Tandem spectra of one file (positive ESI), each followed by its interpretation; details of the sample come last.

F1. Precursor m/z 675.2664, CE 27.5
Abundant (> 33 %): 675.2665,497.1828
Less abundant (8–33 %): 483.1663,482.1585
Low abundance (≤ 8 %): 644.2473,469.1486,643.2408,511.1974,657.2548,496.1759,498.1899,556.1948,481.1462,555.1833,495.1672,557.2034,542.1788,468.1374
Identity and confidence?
Precursor loses CH4O to 643.2408.

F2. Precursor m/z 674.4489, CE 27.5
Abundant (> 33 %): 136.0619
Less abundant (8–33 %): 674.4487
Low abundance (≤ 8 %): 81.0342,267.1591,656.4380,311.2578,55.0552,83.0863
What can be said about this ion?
Candidate ion formulas, none certain: C36H60N5O7+ (score 0.31, explains 77%). Fragments with one fitting formula: 136.0619 C5H6N5+, 81.0342 C5H5O+.

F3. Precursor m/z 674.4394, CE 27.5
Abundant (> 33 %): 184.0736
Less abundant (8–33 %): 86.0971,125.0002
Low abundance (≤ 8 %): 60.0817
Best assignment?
Ion formula probably C35H65NO9P+. Likely class: Glycerophospholipids.
Peaks: 60.0817 = C3H10N+ | 86.0971 = C5H12N+ | 125.0002 = C2H6O4P+ | 184.0736 = C5H15NO4P+

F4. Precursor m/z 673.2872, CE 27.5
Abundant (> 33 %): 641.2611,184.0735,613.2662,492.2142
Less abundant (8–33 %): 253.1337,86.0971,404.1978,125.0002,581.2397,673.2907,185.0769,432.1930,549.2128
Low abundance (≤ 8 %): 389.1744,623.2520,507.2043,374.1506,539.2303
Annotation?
Candidate ion formulas, none certain: C36H41N4O9+ (score 0.09, explains 95%). Precursor loses CH4O to 641.2611, C2H4O2 to 613.2662. Fragments with one fitting formula: 86.0971 C5H12N+.

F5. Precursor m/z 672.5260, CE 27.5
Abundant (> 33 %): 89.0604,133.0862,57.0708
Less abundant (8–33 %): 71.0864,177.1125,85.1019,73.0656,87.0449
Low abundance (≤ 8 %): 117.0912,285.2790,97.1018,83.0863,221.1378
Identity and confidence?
Tentatively CCCCCCCCCCCCCCOCCOCCOCCOCCOCCOCCOCCOCCOCCOCCO or a related isomer (C34H70O11, [M+NH4]+).
Structure candidates for C34H70O11 [M+NH4]+, most likely first: CCCCCCCCCCCCCCOCCOCCOCCOCCOCCOCCOCCOCCOCCOCCO 59% | not listed 41%
Peaks: 57.0708 = C4H9+ | 71.0864 = C5H11+ | 73.0656 = C4H9O+ | 83.0863 = C6H11+ | 85.1019 = C6H13+ | 87.0449 = C4H7O2+ | 89.0604 = C4H9O2+ | 97.1018 = C7H13+ | 117.0912 = C6H13O2+ | 133.0862 = C6H13O3+ | 177.1125 = C8H17O4+ | 285.2790 = C18H37O2+

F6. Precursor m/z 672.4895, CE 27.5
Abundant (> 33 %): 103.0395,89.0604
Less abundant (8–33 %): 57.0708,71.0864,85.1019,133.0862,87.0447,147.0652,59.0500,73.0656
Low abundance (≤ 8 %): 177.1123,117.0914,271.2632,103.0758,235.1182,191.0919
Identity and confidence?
Tentatively CCCCCCCCCCCCCOCCOCCOCCOCCOCCOCCOCCOCCOCCOCC(=O)O or a related isomer (C33H66O12, [M+NH4]+). Likely class: Carboxylic acids and derivatives.
Structure candidates for C33H66O12 [M+NH4]+, most likely first: CCCCCCCCCCCCCOCCOCCOCCOCCOCCOCCOCCOCCOCCOCC(=O)O 53% | not listed 47%
Peaks: 57.0708 = C4H9+ | 59.0500 = C3H7O+ | 71.0864 = C5H11+ | 73.0656 = C4H9O+ | 85.1019 = C6H13+ | 87.0447 = C4H7O2+ | 89.0604 = C4H9O2+ | 103.0395 = C4H7O3+ | 103.0758 = C5H11O2+ | 117.0914 = C6H13O2+ | 133.0862 = C6H13O3+ | 147.0652 = C6H11O4+ | 177.1123 = C8H17O4+ | 191.0919 = C8H15O5+ | 235.1182 = C10H19O6+ | 271.2632 = C17H35O2+

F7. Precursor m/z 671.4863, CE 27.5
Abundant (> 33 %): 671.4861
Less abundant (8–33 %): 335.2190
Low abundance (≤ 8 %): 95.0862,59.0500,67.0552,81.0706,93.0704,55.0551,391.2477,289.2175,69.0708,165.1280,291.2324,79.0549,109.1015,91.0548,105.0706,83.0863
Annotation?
The ion is C39H68NaO7+.
Peaks: 55.0551 = C4H7+ | 59.0500 = C3H7O+ | 67.0552 = C5H7+ | 69.0708 = C5H9+ | 79.0549 = C6H7+ | 81.0706 = C6H9+ | 83.0863 = C6H11+ | 91.0548 = C7H7+ | 93.0704 = C7H9+ | 95.0862 = C7H11+ | 105.0706 = C8H9+ | 109.1015 = C8H13+ | 165.1280 = C11H17O+ | 289.2175 = C19H29O2+ | 291.2324 = C19H31O2+ | 671.4861 = precursor

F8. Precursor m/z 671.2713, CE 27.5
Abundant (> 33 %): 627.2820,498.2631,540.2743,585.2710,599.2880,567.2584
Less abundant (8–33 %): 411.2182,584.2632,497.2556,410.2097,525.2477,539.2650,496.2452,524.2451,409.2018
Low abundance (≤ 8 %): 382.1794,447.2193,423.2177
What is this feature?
Ion formula probably C36H39N4O9+.
Peaks: 409.2018 = C25H29O5+ | 496.2452 = C27H34N3O6+ (loss of C9H5NO3) | 524.2451 = C33H34NO5+ (loss of C3H5N3O4) | 525.2477 = C28H35N3O7+• | 585.2710 = C33H37N4O6+ (loss of C3H2O3) | 599.2880 = C34H39N4O6+ (loss of C2O3) | 627.2820 = C35H39N4O7+ (loss of CO2)

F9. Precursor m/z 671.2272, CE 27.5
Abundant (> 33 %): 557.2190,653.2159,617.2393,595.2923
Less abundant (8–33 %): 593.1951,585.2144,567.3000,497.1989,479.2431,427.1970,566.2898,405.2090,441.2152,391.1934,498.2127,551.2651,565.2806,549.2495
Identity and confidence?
Candidate ion formulas, none certain: C30H45ClNaO11S+ (score 0.33, explains 80%).

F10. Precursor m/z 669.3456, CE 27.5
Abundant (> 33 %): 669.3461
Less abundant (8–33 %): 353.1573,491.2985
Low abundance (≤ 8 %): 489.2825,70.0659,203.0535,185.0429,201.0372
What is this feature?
Precursor loses C6H12O6 to 489.2825. Fragments with one fitting formula: 70.0659 C4H8N+.

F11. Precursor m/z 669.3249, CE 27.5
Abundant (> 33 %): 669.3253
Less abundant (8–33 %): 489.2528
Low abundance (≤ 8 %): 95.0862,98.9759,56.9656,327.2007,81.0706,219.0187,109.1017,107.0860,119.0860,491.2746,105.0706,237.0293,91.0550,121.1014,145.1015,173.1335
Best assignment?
Fragments with one fitting formula: 173.1335 C13H17+, 145.1015 C11H13+, 121.1014 C9H13+, 119.0860 C9H11+, 109.1017 C8H13+, 107.0860 C8H11+, 105.0706 C8H9+, 95.0862 C7H11+, 91.0550 C7H7+, 81.0706 C6H9+.

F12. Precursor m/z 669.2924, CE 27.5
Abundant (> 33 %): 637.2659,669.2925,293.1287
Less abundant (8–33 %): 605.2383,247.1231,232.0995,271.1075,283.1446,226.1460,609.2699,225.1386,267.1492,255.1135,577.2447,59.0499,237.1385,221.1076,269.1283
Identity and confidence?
Ion formula probably C37H41N4O8+.
Peaks: 59.0499 = C3H7O+ | 221.1076 = C15H13N2+ | 225.1386 = C15H17N2+ | 232.0995 = C16H12N2+• | 237.1385 = C16H17N2+ | 247.1231 = C17H15N2+ | 255.1135 = C15H15N2O2+ | 267.1492 = C17H19N2O+ | 283.1446 = C17H19N2O2+ | 293.1287 = C18H17N2O2+ | 577.2447 = C34H33N4O5+ (loss of C3H8O3) | 637.2659 = C36H37N4O7+ (loss of CH4O) | 669.2925 = precursor

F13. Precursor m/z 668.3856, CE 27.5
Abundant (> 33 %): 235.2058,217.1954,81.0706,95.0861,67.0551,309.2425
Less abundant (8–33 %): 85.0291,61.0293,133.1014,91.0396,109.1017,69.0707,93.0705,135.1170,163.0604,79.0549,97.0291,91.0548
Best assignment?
Ion formula probably C31H58NO14+.
Peaks: 61.0293 = C2H5O2+ | 67.0551 = C5H7+ | 69.0707 = C5H9+ | 79.0549 = C6H7+ | 81.0706 = C6H9+ | 85.0291 = C4H5O2+ | 91.0396 = C3H7O3+ | 91.0548 = C7H7+ | 93.0705 = C7H9+ | 95.0861 = C7H11+ | 97.0291 = C5H5O2+ | 109.1017 = C8H13+ | 133.1014 = C10H13+ | 135.1170 = C10H15+ | 163.0604 = C6H11O5+ | 217.1954 = C16H25+ | 235.2058 = C16H27O+ | 309.2425 = C19H33O3+

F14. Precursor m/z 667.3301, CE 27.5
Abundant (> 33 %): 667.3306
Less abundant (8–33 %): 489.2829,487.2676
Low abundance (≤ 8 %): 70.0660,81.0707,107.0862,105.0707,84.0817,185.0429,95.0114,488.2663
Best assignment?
Precursor loses C6H12O6 to 487.2676. Fragments with one fitting formula: 107.0862 C8H11+, 105.0707 C8H9+, 81.0707 C6H9+.

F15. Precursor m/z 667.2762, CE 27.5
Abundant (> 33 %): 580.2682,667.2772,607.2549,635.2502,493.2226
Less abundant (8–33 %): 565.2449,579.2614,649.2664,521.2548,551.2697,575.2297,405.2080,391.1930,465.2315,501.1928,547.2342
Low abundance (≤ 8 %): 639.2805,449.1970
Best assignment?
Likely formula C37H38N4O8 ([M+H]+, ion C37H39N4O8+). Likely class: Tetrapyrroles and derivatives.
Peaks: 391.1930 = C26H23N4+ | 493.2226 = C29H33O7+ (loss of C8H6N4O) | 551.2697 = C35H37NO5+• | 565.2449 = C33H33N4O5+ (loss of C4H6O3) | 575.2297 = C34H31N4O5+ (loss of C3H8O3) | 579.2614 = C34H35N4O5+ (loss of C3H4O3) | 607.2549 = C35H35N4O6+ (loss of C2H4O2) | 635.2502 = C36H35N4O7+ (loss of CH4O) | 649.2664 = C37H37N4O7+ (loss of H2O) | 667.2772 = precursor

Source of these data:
Organism listed for the study: Lycium chinense
Mass spectrometer: Q Exactive
Title: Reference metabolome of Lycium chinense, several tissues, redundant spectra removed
